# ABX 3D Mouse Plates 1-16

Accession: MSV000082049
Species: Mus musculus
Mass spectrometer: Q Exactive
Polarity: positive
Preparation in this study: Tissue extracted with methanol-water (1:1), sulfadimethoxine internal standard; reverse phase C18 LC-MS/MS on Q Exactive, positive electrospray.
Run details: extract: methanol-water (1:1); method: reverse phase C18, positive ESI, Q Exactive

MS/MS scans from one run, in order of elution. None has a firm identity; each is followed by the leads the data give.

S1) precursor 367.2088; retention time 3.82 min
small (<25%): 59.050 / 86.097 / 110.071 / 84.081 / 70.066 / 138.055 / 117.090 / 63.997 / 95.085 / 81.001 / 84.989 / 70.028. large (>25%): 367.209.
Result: By mass alone: 138.055 C7H8NO2+, 95.085 C7H11+, 86.097 C5H12N+, 84.081 C5H10N+, 70.066 C4H8N+, 70.028 C3H4NO+, 59.050 C3H7O+. Commonly read as 86.097 (leucine or isoleucine immonium), 84.081 (lysine or pipecolate immonium), 70.066 (proline immonium), though other structures fit. No formula scored well. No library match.

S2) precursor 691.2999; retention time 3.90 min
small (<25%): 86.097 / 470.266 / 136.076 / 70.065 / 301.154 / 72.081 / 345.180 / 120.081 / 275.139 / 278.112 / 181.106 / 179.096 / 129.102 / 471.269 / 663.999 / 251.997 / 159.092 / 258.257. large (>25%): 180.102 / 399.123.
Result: By mass alone: 86.097 C5H12N+, 72.081 C4H10N+, 70.065 C4H8N+. Commonly read as 86.097 (leucine or isoleucine immonium), 70.065 (proline immonium), though other structures fit. No formula scored well. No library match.

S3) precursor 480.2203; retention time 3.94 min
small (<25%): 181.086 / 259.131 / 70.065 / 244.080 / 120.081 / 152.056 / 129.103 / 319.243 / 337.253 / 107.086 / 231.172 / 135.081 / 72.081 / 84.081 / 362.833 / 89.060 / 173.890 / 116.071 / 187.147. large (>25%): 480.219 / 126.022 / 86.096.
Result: By mass alone: 135.081 C9H11O+, 129.103 C6H13N2O+, 120.081 C8H10N+, 116.071 C5H10NO2+, 107.086 C8H11+, 89.060 C4H9O2+, 86.096 C5H12N+, 84.081 C5H10N+, 72.081 C4H10N+, 70.065 C4H8N+. Commonly read as 120.081 (phenylalanine immonium), 86.096 (leucine or isoleucine immonium), 70.065 (proline immonium), though other structures fit. No formula scored well. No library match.

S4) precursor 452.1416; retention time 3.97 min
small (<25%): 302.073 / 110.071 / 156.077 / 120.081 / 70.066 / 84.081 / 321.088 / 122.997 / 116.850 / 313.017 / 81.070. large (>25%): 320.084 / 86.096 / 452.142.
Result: By mass alone: 156.077 C6H10N3O2+, 120.081 C8H10N+, 86.096 C5H12N+, 84.081 C5H10N+, 70.066 C4H8N+. Commonly read as 86.096 (leucine or isoleucine immonium), though other structures fit. Ranked ion formulas (unconfirmed): C18H22N5O9+ (score 0.09, explains 88%). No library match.

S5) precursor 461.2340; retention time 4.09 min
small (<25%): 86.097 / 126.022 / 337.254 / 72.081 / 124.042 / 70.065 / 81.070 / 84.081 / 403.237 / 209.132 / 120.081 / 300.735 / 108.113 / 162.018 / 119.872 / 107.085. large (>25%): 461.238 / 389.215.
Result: By mass alone: 120.081 C8H10N+, 107.085 C8H11+, 86.097 C5H12N+, 84.081 C5H10N+, 81.070 C6H9+, 72.081 C4H10N+, 70.065 C4H8N+. Commonly read as 86.097 (leucine or isoleucine immonium), though other structures fit. No formula scored well. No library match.

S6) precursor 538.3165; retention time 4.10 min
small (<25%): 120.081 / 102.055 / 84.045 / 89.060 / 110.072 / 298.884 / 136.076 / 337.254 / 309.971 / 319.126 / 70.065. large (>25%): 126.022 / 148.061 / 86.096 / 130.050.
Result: By mass alone: 130.050 C5H8NO3+, 120.081 C8H10N+, 102.055 C4H8NO2+, 89.060 C4H9O2+, 86.096 C5H12N+, 84.045 C4H6NO+. Commonly read as 120.081 (phenylalanine immonium), 86.096 (leucine or isoleucine immonium), though other structures fit. Ranked ion formulas (unconfirmed): C29H48NO6S+ (score 0.11, explains 88%). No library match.

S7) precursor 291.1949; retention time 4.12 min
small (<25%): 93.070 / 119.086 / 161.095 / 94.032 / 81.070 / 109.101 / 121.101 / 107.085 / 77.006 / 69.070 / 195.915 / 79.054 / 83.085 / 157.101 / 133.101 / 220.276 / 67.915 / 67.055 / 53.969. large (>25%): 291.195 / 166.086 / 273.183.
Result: Ion formula C18H27O3+; adduct and structure open.

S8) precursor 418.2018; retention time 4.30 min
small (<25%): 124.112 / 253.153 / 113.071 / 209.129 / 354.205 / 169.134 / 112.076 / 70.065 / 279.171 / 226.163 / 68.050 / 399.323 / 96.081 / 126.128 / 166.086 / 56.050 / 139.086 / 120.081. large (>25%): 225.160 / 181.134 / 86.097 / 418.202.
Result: By mass alone: 169.134 C9H17N2O+, 126.128 C8H16N+, 124.112 C8H14N+, 113.071 C5H9N2O+, 96.081 C6H10N+, 86.097 C5H12N+, 70.065 C4H8N+, 68.050 C4H6N+, 56.050 C3H6N+. Commonly read as 86.097 (leucine or isoleucine immonium), though other structures fit. No formula scored well. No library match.

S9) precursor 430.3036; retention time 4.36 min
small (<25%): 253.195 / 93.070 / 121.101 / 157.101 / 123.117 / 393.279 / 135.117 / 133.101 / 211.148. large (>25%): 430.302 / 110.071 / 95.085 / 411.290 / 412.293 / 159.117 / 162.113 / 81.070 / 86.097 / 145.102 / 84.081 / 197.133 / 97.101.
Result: Neutral losses: H2O to 412.293. Ranked ion formulas (unconfirmed): C25H40N3O3+ (score 0.59, explains 94%). Top candidate: [M+H]+ of C25H39N3O3. Under C25H40N3O3+: fragment formulas: 253.195 C19H25+, 211.148 C16H19+, 197.133 C15H17+, 162.113 C7H16NO3+, 159.117 C12H15+, 157.101 C12H13+, 145.102 C11H13+, 135.117 C10H15+, 133.101 C10H13+, 123.117 C9H15+, 121.101 C9H13+, 110.071 C5H8N3+, 97.101 C7H13+, 95.085 C7H11+, 93.070 C7H9+, 86.097 C5H12N+, 84.081 C5H10N+, 81.070 C6H9+. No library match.

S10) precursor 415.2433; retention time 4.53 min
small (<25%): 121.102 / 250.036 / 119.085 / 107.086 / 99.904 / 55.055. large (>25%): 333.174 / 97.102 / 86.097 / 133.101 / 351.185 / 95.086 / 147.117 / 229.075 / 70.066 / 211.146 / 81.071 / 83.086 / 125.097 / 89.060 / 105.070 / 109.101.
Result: By mass alone: 147.117 C11H15+, 133.101 C10H13+, 125.097 C8H13O+, 119.085 C9H11+, 109.101 C8H13+, 107.086 C8H11+, 105.070 C8H9+, 97.102 C7H13+, 95.086 C7H11+, 89.060 C4H9O2+, 86.097 C5H12N+, 83.086 C6H11+, 81.071 C6H9+, 70.066 C4H8N+, 55.055 C4H7+. Commonly read as 89.060 (polyethylene glycol unit), 86.097 (leucine or isoleucine immonium), 70.066 (proline immonium), though other structures fit. No formula scored well. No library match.

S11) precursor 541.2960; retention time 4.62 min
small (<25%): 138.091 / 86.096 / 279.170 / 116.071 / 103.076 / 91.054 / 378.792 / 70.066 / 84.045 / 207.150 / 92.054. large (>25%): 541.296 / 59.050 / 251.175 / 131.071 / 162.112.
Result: By mass alone: 131.071 C6H11O3+, 116.071 C5H10NO2+, 103.076 C5H11O2+, 91.054 C7H7+, 86.096 C5H12N+, 84.045 C4H6NO+, 70.066 C4H8N+, 59.050 C3H7O+. Commonly read as 91.054 (benzyl or tropylium), 86.096 (leucine or isoleucine immonium), though other structures fit. Ranked ion formulas (unconfirmed): C23H45N2O12+ (score 0.39, explains 87%). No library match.

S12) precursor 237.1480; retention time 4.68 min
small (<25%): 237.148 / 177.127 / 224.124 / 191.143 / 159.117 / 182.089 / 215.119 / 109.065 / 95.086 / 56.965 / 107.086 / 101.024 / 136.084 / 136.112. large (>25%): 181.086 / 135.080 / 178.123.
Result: Tentative composition C14H21O3+. This ion alone may not settle the call.
Peak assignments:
135.080 C9H11O+
177.127 C12H17O+ loss of C2H4O2
181.086 C10H13O3+ loss of C4H8
191.143 C13H19O+ loss of CH2O2
237.148 C14H21O3+ precursor

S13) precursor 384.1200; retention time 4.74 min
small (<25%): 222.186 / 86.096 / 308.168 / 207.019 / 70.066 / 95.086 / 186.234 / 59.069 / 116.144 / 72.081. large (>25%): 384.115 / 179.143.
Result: By mass alone: 116.144 C7H18N+, 95.086 C7H11+, 86.096 C5H12N+, 72.081 C4H10N+, 70.066 C4H8N+. Commonly read as 86.096 (leucine or isoleucine immonium), 70.066 (proline immonium), though other structures fit. No formula scored well. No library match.

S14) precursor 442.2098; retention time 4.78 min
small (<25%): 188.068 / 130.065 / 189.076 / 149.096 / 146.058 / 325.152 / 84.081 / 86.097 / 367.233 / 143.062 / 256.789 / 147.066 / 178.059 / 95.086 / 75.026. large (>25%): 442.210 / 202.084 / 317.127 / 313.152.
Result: Likely formula C25H29N3O3 ([M+Na]+, ion C25H29N3NaO3+).
Peak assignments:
84.081 C5H10N+
86.097 C5H12N+
95.086 C7H11+
130.065 C9H8N+
146.058 C7H9NNaO+
149.096 C10H13O+
178.059 C6H9N3NaO2+
188.068 C9H11NNaO2+
189.076 C9H12NNaO2+•
202.084 C10H13NNaO2+
313.152 C16H22N2NaO3+
325.152 C17H22N2NaO3+
442.210 C25H29N3NaO3+ precursor

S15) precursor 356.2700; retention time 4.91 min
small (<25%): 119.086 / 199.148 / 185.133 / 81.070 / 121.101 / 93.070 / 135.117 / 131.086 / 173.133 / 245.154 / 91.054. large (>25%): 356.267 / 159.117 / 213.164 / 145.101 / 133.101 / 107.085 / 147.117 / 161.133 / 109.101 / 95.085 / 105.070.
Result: By mass alone: 173.133 C13H17+, 161.133 C12H17+, 159.117 C12H15+, 147.117 C11H15+, 145.101 C11H13+, 135.117 C10H15+, 133.101 C10H13+, 131.086 C10H11+, 121.101 C9H13+, 119.086 C9H11+, 109.101 C8H13+, 107.085 C8H11+, 105.070 C8H9+, 95.085 C7H11+, 93.070 C7H9+, 91.054 C7H7+, 81.070 C6H9+. Commonly read as 91.054 (benzyl or tropylium), though other structures fit. Ranked ion formulas (unconfirmed): C22H34N3O+ (score 0.26, explains 100%). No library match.

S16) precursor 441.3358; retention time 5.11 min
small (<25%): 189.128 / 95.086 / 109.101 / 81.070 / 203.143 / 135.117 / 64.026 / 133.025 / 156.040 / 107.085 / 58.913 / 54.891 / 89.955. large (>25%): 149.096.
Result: Tentative composition C29H45O3+. This scan alone may not settle the call.
Peak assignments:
81.070 C6H9+
95.086 C7H11+
107.085 C8H11+
109.101 C8H13+
135.117 C10H15+
149.096 C10H13O+
189.128 C13H17O+
203.143 C14H19O+

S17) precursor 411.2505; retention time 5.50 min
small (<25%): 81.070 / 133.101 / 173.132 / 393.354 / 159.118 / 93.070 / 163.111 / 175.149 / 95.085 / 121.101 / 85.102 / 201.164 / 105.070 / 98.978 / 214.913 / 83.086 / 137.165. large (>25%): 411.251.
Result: Likely formula C24H36O4 ([M+Na]+, ion C24H36NaO4+). Likely class: Steroids and steroid derivatives. This ion alone may not settle the call.
Peak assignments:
81.070 C6H9+
83.086 C6H11+
85.102 C6H13+
93.070 C7H9+
95.085 C7H11+
105.070 C8H9+
121.101 C9H13+
133.101 C10H13+
159.118 C12H15+
163.111 C11H15O+
173.132 C13H17+
175.149 C13H19+
201.164 C15H21+
411.251 C24H36NaO4+ precursor

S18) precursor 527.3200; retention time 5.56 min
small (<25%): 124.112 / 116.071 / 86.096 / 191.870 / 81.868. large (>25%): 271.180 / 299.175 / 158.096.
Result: By mass alone: 158.096 C11H12N+, 124.112 C8H14N+, 116.071 C5H10NO2+, 86.096 C5H12N+. No formula scored well. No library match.

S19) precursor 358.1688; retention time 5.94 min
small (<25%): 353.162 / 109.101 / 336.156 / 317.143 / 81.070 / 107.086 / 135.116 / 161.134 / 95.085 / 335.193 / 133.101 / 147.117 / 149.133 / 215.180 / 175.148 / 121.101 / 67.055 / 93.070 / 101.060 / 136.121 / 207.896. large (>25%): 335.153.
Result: By mass alone: 135.116 C10H15+, 109.101 C8H13+, 107.086 C8H11+, 95.085 C7H11+, 81.070 C6H9+. No formula scored well. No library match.

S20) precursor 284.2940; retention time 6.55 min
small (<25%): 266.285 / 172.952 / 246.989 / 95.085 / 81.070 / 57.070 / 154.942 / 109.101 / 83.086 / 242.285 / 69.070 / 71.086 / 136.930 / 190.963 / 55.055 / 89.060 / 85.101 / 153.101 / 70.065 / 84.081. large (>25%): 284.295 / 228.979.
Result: Likely formula C18H37NO ([M+H]+, ion C18H38NO+).
Ranked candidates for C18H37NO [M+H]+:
1-deoxy-3-dehydrosphinganine, CCCCCCCCCCCCCCCC(=O)C(C)N: 0.08
not listed: 0.92
Peak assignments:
55.055 C4H7+
57.070 C4H9+
69.070 C5H9+
70.065 C4H8N+
71.086 C5H11+
81.070 C6H9+
83.086 C6H11+
84.081 C5H10N+
85.101 C6H13+
95.085 C7H11+
109.101 C8H13+
242.285 C16H36N+ loss of C2H2O
266.285 C18H36N+ loss of H2O
284.295 C18H38NO+ precursor

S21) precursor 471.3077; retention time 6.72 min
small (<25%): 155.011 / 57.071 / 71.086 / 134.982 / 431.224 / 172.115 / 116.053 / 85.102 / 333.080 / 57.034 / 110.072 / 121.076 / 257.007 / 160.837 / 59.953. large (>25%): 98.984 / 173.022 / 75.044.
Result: Tentatively the lipid LPG O-16:0 (C22H47O8P, [M+H]+).
Peak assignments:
57.034 C3H5O+
57.071 C4H9+
71.086 C5H11+
75.044 C3H7O2+
85.102 C6H13+
98.984 H4O4P+
155.011 C3H8O5P+
173.022 C3H10O6P+

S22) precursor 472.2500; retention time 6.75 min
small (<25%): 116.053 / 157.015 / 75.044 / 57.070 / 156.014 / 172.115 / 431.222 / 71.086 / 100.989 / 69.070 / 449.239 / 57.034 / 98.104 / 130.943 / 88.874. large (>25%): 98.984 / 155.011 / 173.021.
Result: By mass alone: 75.044 C3H7O2+, 71.086 C5H11+, 69.070 C5H9+, 57.070 C4H9+, 57.034 C3H5O+. No formula scored well. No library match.
